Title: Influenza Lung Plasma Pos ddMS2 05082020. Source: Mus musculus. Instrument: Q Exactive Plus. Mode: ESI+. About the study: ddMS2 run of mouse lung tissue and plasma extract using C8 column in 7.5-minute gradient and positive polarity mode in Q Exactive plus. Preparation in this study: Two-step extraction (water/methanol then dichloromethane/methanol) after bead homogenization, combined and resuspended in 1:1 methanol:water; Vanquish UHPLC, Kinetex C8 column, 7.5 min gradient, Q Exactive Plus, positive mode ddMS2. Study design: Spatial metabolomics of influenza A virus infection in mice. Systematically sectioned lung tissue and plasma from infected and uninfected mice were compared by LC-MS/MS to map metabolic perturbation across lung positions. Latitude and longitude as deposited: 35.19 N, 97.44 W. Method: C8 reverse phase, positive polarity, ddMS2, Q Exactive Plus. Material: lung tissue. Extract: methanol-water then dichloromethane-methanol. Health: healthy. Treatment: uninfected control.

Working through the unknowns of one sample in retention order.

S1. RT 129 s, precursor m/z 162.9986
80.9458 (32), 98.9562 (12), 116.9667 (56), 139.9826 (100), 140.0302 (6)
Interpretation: Likely inorganic or metal-containing ion.

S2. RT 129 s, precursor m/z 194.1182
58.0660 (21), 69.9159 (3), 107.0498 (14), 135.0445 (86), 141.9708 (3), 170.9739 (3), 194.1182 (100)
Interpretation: Ion C11H16NO2+, likely [M]+ of C11H16NO2; structure open.
Assigned peaks: 58.0660 C3H8N+; 107.0498 C7H7O+; 135.0445 C8H7O2+; 194.1182 C11H16NO2+ precursor
Possible structures for C11H16NO2 [M]+ (probability): (4-carboxyphenyl)methyl-trimethylazanium, C[N+](C)(C)Cc1ccc(C(=O)O)cc1, p=0.57; (3-carboxyphenyl)methyl-trimethylazanium, C[N+](C)(C)Cc1cccc(C(=O)O)c1, p=0.06; other, p=0.37

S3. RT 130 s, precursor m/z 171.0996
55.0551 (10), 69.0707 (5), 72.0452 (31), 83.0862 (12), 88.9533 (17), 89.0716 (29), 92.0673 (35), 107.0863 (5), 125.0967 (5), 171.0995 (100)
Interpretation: Best ion formula, uncertain: C7H16NaO3+. Another ion of the same compound would help confirm this.

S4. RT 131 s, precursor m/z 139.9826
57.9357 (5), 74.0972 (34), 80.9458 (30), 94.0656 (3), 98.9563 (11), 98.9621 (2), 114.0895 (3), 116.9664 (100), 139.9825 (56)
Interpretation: Likely inorganic or metal-containing ion.

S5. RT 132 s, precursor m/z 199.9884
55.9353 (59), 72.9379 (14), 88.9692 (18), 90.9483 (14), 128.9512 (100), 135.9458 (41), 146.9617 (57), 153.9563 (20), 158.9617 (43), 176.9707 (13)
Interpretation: Likely inorganic or metal-containing ion.

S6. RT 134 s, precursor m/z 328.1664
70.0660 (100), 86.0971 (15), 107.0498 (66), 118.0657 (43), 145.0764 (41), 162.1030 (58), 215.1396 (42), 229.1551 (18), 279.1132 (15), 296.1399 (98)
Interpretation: Low-mass fragments fit 162.1030 C9H12N3+, 145.0764 C9H9N2+, 118.0657 C8H8N+, 107.0498 C7H7O+, 86.0971 C5H12N+, 70.0660 C4H8N+. Commonly read as 86.0971 (leucine or isoleucine immonium), 70.0660 (proline immonium), though other structures fit. Ranked ion formulas (unconfirmed): C18H22N3O3+ (score 0.14, explains 95%).

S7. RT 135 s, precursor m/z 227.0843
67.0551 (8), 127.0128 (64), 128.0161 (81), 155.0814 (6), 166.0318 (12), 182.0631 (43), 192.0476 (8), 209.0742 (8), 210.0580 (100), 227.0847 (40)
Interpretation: Likely iron adduct ion: FeC9H19N2O+.

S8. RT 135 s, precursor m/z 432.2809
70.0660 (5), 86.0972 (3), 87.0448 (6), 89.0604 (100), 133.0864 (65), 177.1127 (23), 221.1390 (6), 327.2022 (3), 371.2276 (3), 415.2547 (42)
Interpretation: Likely Nonaethylene glycol, OCCOCCOCCOCCOCCOCCOCCOCCOCCO (C18H38O10, [M+NH4]+). Likely class: Organooxygen compounds.
Assigned peaks: 87.0448 C4H7O2+; 89.0604 C4H9O2+; 133.0864 C6H13O3+; 177.1127 C8H17O4+; 221.1390 C10H21O5+; 415.2547 C18H39O10+
Possible structures for C18H38O10 [M+NH4]+ (probability): Nonaethylene glycol, OCCOCCOCCOCCOCCOCCOCCOCCOCCO, p=0.88; other, p=0.12

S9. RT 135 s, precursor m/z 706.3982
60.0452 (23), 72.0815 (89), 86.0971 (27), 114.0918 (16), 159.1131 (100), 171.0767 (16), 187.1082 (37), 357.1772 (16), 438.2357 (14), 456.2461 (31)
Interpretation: Ion C30H56N7O12+, likely [M+H]+ of C30H55N7O12; structure open.
Assigned peaks: 60.0452 C2H6NO+; 72.0815 C4H10N+; 86.0971 C5H12N+; 114.0918 C6H12NO+; 159.1131 C7H15N2O2+; 171.0767 C7H11N2O3+; 187.1082 C8H15N2O3+; 357.1772 C14H29O10+
Possible structures for C30H55N7O12 [M+H]+ (probability): CC(C)CC(NC(=O)C(NC(=O)C(CO)NC(=O)C(NC(=O)C(NC(=O)C(N)CO)C(C)C)C(C)O)C(C)C)C(=O)NC(C(=O)O)C(C)O (in silico), p=0.17; other, p=0.83

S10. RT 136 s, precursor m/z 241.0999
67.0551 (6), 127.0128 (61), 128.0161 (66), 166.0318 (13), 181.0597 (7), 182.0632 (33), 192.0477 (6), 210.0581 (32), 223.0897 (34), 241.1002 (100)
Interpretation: Likely iron adduct ion: FeC10H21N2O+.

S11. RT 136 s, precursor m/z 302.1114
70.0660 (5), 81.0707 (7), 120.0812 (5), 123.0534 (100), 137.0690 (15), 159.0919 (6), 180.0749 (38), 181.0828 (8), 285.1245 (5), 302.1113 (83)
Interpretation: Low-mass fragments fit 159.0919 C10H11N2+, 81.0707 C6H9+.

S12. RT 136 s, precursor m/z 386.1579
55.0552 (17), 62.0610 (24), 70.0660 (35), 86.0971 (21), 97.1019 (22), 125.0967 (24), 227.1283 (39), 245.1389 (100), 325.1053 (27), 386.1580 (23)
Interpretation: A weak lead: LPE 9:1;O2, C14H28NO9P, [M+H]+.
Assigned peaks: 55.0552 C4H7+; 62.0610 C2H8NO+; 70.0660 C4H8N+; 86.0971 C5H12N+; 97.1019 C7H13+; 125.0967 C8H13O+; 227.1283 C12H19O4+; 245.1389 C12H21O5+; 325.1053 C12H22O8P+; 386.1580 C14H29NO9P+ precursor

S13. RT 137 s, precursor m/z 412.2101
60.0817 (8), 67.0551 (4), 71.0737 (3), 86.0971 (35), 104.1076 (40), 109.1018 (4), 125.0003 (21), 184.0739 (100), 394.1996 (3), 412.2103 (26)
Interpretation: A weak lead: LPC 9:1;O, C17H34NO8P, [M+H]+.
Assigned peaks: 60.0817 C3H10N+; 67.0551 C5H7+; 86.0971 C5H12N+; 104.1076 C5H14NO+; 109.1018 C8H13+; 125.0003 C2H6O4P+; 184.0739 C5H15NO4P+; 412.2103 C17H35NO8P+ precursor

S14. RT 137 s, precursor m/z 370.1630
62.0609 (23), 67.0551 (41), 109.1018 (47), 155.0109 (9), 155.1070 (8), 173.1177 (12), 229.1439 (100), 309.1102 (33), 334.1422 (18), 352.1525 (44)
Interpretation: A weak lead: LPE 9:1;O, C14H28NO8P, [M+H]+.
Assigned peaks: 62.0609 C2H8NO+; 67.0551 C5H7+; 109.1018 C8H13+; 155.0109 C3H8O5P+; 155.1070 C9H15O2+; 173.1177 C9H17O3+; 229.1439 C12H21O4+; 309.1102 C12H22O7P+; 334.1422 C14H25NO6P+; 352.1525 C14H27NO7P+

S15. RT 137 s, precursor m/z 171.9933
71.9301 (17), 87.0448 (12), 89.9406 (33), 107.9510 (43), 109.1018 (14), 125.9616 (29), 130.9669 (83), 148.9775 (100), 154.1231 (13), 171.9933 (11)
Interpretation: Likely inorganic or metal-containing ion.

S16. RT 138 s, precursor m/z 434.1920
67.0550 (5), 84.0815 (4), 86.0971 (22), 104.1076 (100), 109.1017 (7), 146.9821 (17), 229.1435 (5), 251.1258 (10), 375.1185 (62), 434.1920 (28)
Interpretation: A weak lead: LPC 9:1;O, C17H34NO8P, [M+Na]+.
Assigned peaks: 67.0550 C5H7+; 84.0815 C5H10N+; 86.0971 C5H12N+; 104.1076 C5H14NO+; 109.1017 C8H13+; 146.9821 C2H5NaO4P+; 251.1258 C12H20NaO4+; 375.1185 C14H25NaO8P+; 434.1920 C17H34NNaO8P+ precursor

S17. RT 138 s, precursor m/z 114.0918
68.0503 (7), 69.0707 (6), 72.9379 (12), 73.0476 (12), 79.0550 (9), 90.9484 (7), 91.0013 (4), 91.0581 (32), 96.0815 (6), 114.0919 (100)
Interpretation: Ion C6H12NO+, likely [M+H]+ of C6H11NO; structure open.

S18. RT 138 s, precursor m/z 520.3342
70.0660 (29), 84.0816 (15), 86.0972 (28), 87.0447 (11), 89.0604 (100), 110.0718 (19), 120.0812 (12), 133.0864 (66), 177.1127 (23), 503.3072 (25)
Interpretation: Best ion formula, uncertain: C22H50NO12+. Likely class: Organooxygen compounds.
Assigned peaks: 87.0447 C4H7O2+; 89.0604 C4H9O2+; 133.0864 C6H13O3+; 177.1127 C8H17O4+; 503.3072 C22H47O12+

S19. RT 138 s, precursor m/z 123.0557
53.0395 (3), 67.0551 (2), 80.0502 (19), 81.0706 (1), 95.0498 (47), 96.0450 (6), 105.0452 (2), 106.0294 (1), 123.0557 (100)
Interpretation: Composition C6H7N2O+; not identified further.

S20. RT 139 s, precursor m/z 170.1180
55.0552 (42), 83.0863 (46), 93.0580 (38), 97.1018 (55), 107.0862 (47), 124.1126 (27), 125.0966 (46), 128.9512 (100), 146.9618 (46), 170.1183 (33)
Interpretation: Ion C9H16NO2+, likely [M+H]+ of C9H15NO2; structure open.
Assigned peaks: 55.0552 C4H7+; 83.0863 C6H11+; 93.0580 C6H7N+•; 97.1018 C7H13+; 107.0862 C8H11+; 124.1126 C8H14N+; 125.0966 C8H13O+; 170.1183 C9H16NO2+ precursor

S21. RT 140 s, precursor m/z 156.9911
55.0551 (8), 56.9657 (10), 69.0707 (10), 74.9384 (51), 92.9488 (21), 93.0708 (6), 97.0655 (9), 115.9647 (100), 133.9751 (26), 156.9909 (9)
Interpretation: Likely inorganic or metal-containing ion.

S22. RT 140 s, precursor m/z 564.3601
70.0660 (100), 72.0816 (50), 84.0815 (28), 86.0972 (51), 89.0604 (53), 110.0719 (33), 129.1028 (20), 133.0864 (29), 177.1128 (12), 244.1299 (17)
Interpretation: Composition C24H54NO13+; not identified further. Likely class: Organooxygen compounds. A better scan would help confirm this.
Assigned peaks: 89.0604 C4H9O2+; 133.0864 C6H13O3+; 177.1128 C8H17O4+

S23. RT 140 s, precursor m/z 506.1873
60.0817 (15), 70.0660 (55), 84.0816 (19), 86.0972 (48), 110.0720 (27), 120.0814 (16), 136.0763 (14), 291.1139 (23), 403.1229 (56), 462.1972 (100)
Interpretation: Low-mass fragments fit 136.0763 C8H10NO+, 120.0814 C8H10N+, 110.0720 C5H8N3+, 86.0972 C5H12N+, 84.0816 C5H10N+, 70.0660 C4H8N+, 60.0817 C3H10N+. Commonly read as 120.0814 (phenylalanine immonium), 110.0720 (histidine immonium), 86.0972 (leucine or isoleucine immonium), though other structures fit.

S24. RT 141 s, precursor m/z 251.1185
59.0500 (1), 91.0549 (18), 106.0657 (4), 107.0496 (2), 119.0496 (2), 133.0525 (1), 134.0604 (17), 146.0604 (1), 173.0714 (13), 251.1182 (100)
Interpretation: Ion C16H15N2O+, likely [M+H]+ of C16H14N2O; structure open. Likely class: Azoles.
Assigned peaks: 59.0500 C3H7O+; 91.0549 C7H7+; 106.0657 C7H8N+; 107.0496 C7H7O+; 119.0496 C8H7O+; 134.0604 C8H8NO+; 173.0714 C10H9N2O+; 251.1182 C16H15N2O+ precursor
Possible structures for C16H14N2O [M+H]+ (probability): 4-(2-benzyl-1H-imidazol-5-yl)phenol, Oc1ccc(-c2cnc(Cc3ccccc3)[nH]2)cc1, p=0.18; 3-(2-benzyl-1H-imidazol-5-yl)phenol, Oc1cccc(-c2cnc(Cc3ccccc3)[nH]2)c1, p=0.08; Oc1ccccc1-c1cnc(Cc2ccccc2)[nH]1 (in silico), p=0.04; other, p=0.70

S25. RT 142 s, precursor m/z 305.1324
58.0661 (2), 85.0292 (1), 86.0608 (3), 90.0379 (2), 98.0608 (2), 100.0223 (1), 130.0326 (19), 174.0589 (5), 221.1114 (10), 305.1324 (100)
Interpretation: Ion C16H21N2O2S+, likely [M+H]+ of C16H20N2O2S; structure open.
Assigned peaks: 58.0661 C3H8N+; 85.0292 C4H5O2+; 86.0608 C4H8NO+; 90.0379 C3H8NS+; 98.0608 C5H8NO+; 100.0223 C4H6NS+; 130.0326 C5H8NOS+; 174.0589 C7H12NO2S+; 221.1114 C12H17N2S+; 305.1324 C16H21N2O2S+ precursor

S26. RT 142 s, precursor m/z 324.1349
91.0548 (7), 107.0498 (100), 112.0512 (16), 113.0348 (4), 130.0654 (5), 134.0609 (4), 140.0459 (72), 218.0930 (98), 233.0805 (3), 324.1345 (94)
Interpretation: Best ion formula, uncertain: C18H18N3O3+.
Assigned peaks: 91.0548 C7H7+; 107.0498 C7H7O+; 112.0512 C4H6N3O+; 113.0348 C4H5N2O2+; 130.0654 C9H8N+; 140.0459 C5H6N3O2+; 218.0930 C11H12N3O2+; 324.1345 C18H18N3O3+ precursor

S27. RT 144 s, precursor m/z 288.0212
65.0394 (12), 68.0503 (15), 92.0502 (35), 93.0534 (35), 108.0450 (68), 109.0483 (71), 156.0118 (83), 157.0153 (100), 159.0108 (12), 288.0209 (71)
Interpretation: Composition C10H11ClN3O3S+; not identified further.
Assigned peaks: 65.0394 C5H5+; 68.0503 C4H6N+; 92.0502 C6H6N+; 108.0450 C6H6NO+; 156.0118 C6H6NO2S+; 159.0108 C4H5N3O2S+•; 288.0209 C10H11ClN3O3S+ precursor

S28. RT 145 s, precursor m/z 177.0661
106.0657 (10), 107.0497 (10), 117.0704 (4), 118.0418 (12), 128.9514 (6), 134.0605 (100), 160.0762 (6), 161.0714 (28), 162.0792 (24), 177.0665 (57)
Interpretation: Tentatively Pemoline, NC1=NC(=O)C(c2ccccc2)O1 (C9H8N2O2, [M+H]+).
Assigned peaks: 106.0657 C7H8N+; 107.0497 C7H7O+; 118.0418 C8H6O+•; 134.0605 C8H8NO+; 177.0665 C9H9N2O2+ precursor
Possible structures for C9H8N2O2 [M+H]+ (probability): Pemoline, NC1=NC(=O)C(c2ccccc2)O1, p=0.50; other, p=0.50

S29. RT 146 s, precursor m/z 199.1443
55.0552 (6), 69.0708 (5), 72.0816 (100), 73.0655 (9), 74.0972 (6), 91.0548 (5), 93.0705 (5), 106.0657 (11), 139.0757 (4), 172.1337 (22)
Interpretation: Best ion formula, uncertain: C10H19N2O2+.
Assigned peaks: 55.0552 C4H7+; 69.0708 C5H9+; 72.0816 C4H10N+; 73.0655 C4H9O+; 74.0972 C4H12N+; 91.0548 C7H7+; 93.0705 C7H9+; 106.0657 C7H8N+; 139.0757 C8H11O2+; 172.1337 C9H18NO2+

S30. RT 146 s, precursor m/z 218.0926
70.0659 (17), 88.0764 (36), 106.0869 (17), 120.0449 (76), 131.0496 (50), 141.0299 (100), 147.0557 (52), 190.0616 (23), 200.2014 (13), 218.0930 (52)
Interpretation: Best ion formula, uncertain: C11H12N3O2+. Another ion of the same compound would help confirm this.
Assigned peaks: 70.0659 C4H8N+; 120.0449 C7H6NO+; 131.0496 C9H7O+; 147.0557 C8H7N2O+; 190.0616 C9H8N3O2+; 218.0930 C11H12N3O2+ precursor
